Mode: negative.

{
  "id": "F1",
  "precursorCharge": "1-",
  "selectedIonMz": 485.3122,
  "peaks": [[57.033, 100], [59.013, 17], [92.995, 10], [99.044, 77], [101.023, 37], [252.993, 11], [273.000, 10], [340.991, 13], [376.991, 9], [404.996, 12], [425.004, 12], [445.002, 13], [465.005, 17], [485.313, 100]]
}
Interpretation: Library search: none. No confident formula. The spectrum may be mixed. Elutes at 385 s. CE 40.

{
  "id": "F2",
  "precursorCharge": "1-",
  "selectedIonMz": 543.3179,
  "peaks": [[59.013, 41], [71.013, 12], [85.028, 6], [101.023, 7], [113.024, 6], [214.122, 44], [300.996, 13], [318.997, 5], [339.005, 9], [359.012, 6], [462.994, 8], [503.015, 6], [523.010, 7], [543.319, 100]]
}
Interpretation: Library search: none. No confident formula. The spectrum may be mixed. Elutes at 386 s. CE 40.

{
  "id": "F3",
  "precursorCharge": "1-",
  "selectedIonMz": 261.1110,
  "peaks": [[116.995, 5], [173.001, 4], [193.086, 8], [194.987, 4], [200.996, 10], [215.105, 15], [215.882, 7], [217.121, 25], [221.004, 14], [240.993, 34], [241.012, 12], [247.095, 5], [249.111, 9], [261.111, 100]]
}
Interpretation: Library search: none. No confident formula. Neutral losses: CO2 to 217.121, CH2O2 to 215.105. Elutes at 386 s. CE 40.

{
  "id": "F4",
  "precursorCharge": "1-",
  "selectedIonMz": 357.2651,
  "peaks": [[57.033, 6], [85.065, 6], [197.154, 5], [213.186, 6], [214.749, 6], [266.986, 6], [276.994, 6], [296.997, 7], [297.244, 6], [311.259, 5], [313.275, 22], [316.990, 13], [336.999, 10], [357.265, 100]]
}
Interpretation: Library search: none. No confident formula. Elutes at 386 s. CE 40.

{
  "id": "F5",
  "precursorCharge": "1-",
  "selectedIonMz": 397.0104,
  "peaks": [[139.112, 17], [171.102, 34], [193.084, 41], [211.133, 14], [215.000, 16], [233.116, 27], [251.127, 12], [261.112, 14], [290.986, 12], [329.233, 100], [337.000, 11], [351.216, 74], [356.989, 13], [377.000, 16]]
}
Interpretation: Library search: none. No confident formula. The spectrum may be mixed. Elutes at 386 s. CE 40.

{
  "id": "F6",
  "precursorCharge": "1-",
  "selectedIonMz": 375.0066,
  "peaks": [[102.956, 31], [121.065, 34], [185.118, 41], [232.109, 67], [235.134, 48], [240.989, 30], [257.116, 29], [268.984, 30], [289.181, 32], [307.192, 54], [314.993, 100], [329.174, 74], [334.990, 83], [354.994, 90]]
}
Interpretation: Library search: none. No confident formula. The spectrum may be mixed. Elutes at 387 s. CE 40.

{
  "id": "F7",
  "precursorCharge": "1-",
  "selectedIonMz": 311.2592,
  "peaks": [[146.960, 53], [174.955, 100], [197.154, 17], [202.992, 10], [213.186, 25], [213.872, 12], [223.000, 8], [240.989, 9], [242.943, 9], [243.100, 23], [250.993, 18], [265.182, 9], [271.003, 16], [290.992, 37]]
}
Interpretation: Ion C19H35O3-, likely [M-H]- of C19H36O3; structure open. Some main peaks are unassigned, so the spectrum may be mixed. The spectrum may be mixed. Elutes at 387 s. CE 40.

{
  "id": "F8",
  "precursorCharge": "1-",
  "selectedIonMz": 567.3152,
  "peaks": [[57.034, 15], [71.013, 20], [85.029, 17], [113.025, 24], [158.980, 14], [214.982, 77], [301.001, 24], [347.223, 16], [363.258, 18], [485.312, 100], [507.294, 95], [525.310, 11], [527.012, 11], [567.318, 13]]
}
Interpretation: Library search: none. No confident formula. The spectrum may be mixed. Elutes at 387 s. CE 40.

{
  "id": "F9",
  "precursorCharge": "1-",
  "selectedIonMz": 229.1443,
  "peaks": [[92.995, 5], [140.995, 3], [142.991, 3], [161.001, 6], [167.143, 27, "C11H19O-"], [178.992, 3], [180.991, 2], [181.010, 4], [188.996, 8], [208.985, 3], [209.006, 11], [211.134, 44, "C12H19O3-"], [214.212, 4], [229.144, 100, "C12H21O4- precursor"]]
}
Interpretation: Tentatively the lipid FA 12:1;O2 (C12H22O4, [M-H]-). Confidence 0.51. Elutes at 389 s. CE 40.

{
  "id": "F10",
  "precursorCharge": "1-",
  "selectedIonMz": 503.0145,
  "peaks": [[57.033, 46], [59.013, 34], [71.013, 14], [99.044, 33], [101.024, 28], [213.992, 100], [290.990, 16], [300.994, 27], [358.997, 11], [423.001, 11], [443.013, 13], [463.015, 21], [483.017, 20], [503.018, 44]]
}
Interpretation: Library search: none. No confident formula. The spectrum may be mixed. Elutes at 389 s. CE 40.

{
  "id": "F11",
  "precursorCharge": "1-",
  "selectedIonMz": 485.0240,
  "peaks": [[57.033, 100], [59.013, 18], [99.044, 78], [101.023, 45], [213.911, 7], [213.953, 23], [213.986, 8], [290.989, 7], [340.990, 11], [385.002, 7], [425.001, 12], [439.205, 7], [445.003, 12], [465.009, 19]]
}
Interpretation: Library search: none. No confident formula. The spectrum may be mixed. Elutes at 389 s. CE 40.

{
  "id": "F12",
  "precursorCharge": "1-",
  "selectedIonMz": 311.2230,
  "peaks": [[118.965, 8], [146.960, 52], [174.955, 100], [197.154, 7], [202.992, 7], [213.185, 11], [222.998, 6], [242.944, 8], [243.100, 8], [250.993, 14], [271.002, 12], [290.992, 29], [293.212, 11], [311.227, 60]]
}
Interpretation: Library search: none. No confident formula. The spectrum may be mixed. Elutes at 390 s. CE 40.

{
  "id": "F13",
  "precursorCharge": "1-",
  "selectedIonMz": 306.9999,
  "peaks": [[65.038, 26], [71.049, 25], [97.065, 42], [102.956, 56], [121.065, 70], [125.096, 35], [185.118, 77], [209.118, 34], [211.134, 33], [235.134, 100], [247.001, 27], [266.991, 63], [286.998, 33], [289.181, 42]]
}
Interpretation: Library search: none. No confident formula. The spectrum may be mixed. Elutes at 390 s. CE 40.

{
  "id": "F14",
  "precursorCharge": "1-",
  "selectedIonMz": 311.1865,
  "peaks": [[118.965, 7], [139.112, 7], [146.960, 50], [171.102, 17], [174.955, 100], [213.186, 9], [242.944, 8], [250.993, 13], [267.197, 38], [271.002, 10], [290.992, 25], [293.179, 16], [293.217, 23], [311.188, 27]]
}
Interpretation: Ion formula probably C17H27O5-. This ion alone may not settle the call. The spectrum may be mixed. Elutes at 391 s. CE 40.

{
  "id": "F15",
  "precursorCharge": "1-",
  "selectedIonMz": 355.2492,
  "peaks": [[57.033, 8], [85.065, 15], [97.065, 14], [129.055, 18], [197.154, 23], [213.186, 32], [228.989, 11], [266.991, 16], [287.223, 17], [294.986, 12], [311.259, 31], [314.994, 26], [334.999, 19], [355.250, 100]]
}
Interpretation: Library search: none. No confident formula. The spectrum may be mixed. Elutes at 391 s. CE 40.

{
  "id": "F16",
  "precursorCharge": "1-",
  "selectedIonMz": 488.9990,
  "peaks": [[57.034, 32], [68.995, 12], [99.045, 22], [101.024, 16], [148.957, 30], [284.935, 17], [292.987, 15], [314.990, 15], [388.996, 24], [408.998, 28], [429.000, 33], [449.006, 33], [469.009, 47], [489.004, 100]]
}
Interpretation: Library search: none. No confident formula. The spectrum may be mixed. Elutes at 391 s. CE 40.

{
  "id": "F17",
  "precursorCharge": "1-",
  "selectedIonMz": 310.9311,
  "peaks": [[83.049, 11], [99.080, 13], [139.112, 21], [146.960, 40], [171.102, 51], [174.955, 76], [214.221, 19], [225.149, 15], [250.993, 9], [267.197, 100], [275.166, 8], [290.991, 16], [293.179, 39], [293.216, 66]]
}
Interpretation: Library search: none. No confident formula. The spectrum may be mixed. Elutes at 393 s. CE 40.

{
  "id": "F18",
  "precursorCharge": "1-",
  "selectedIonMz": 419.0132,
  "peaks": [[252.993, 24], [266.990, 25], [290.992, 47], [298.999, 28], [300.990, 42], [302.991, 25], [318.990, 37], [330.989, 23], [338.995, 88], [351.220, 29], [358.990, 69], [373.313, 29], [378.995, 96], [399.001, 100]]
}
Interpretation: Likely metal adduct ion. Confidence 0.50. The spectrum may be mixed. Elutes at 394 s. CE 40.

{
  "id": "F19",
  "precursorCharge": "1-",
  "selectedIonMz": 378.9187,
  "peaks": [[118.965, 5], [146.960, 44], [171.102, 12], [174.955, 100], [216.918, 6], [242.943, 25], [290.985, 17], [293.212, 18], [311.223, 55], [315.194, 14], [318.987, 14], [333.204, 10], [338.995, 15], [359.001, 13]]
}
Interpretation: Likely inorganic or metal-containing ion. This scan alone may not settle the call. Confidence 0.78. The spectrum may be mixed. Elutes at 394 s. CE 40.

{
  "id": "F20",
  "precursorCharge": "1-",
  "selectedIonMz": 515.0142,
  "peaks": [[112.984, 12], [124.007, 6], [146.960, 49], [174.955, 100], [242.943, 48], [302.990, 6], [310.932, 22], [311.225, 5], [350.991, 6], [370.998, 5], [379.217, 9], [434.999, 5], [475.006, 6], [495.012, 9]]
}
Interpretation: Likely inorganic or metal-containing ion. Confidence 0.80. The spectrum may be mixed. Elutes at 394 s. CE 40.

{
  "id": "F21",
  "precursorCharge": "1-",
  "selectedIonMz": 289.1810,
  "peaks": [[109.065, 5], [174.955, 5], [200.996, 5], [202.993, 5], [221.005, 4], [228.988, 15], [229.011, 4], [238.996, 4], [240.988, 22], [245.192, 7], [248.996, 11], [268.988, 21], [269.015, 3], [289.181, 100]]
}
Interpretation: Ion formula C18H25O3-; adduct and structure open. This ion alone may not settle the call. The spectrum may be mixed. Elutes at 394 s. CE 40.

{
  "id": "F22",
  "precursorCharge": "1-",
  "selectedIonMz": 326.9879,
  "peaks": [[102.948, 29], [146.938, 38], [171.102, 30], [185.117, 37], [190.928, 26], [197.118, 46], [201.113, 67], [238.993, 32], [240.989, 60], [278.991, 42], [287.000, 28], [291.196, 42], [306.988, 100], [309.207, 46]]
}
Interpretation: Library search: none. No confident formula. The spectrum may be mixed. Elutes at 394 s. CE 40.

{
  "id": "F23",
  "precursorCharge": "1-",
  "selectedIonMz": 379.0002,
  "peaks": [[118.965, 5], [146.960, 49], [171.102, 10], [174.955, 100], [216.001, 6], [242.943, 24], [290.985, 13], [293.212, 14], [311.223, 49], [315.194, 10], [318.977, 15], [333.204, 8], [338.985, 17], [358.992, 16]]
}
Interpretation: Likely inorganic or metal-containing ion. Confidence 0.80. The spectrum may be mixed. Elutes at 395 s. CE 40.

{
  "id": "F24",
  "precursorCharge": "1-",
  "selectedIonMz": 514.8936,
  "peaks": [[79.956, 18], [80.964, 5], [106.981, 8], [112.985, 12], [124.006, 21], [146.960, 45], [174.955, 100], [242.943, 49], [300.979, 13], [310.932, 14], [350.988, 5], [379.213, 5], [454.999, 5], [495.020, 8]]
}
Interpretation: Likely inorganic or metal-containing ion. Confidence 0.80. The spectrum may be mixed. Elutes at 396 s. CE 40.

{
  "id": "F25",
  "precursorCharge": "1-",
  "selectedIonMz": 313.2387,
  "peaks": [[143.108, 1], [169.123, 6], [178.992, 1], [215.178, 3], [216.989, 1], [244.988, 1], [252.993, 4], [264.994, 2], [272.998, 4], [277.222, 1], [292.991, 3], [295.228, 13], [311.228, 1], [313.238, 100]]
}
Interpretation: Ion formula C18H33O4-; adduct and structure open. Elutes at 396 s. CE 40.

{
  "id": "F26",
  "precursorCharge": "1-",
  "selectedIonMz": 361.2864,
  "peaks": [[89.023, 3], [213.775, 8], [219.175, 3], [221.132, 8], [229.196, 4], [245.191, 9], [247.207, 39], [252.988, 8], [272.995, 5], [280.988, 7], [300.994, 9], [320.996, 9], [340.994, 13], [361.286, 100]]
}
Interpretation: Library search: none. No confident formula. Elutes at 396 s. CE 40.

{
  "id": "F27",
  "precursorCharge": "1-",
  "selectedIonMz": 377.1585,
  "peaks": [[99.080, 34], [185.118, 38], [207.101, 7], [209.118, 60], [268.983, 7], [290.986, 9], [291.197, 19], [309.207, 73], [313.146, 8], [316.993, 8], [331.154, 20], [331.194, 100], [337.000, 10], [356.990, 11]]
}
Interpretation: Ion formula C18H24F3O5-; adduct and structure open. This ion alone may not settle the call. The spectrum may be mixed. Elutes at 397 s. CE 40.

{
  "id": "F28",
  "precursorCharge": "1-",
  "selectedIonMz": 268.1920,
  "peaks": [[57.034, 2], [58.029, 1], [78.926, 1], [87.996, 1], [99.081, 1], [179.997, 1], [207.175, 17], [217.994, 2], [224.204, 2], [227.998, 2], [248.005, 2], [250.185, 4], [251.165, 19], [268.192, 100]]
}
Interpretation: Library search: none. No confident formula. Elutes at 397 s. CE 40.

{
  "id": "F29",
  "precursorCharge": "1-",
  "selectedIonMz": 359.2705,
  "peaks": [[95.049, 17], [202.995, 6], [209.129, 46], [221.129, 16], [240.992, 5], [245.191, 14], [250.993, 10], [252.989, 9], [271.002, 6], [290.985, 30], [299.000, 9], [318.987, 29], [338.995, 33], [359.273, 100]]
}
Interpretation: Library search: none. No confident formula. The spectrum may be mixed. Elutes at 397 s. CE 40.

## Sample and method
Source: Triticum aestivum
Instrument: Thermo Q Exactive HF-X Orbitrap
Study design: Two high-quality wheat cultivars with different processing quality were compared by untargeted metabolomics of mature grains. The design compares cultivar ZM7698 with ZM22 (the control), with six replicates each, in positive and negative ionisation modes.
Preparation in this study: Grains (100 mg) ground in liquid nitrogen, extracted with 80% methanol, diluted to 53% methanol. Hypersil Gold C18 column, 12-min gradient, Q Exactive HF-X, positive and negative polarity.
Extract: 80% methanol
Strain: Zhoumai 22
Method: negative polarity, C18
Material: grain
Data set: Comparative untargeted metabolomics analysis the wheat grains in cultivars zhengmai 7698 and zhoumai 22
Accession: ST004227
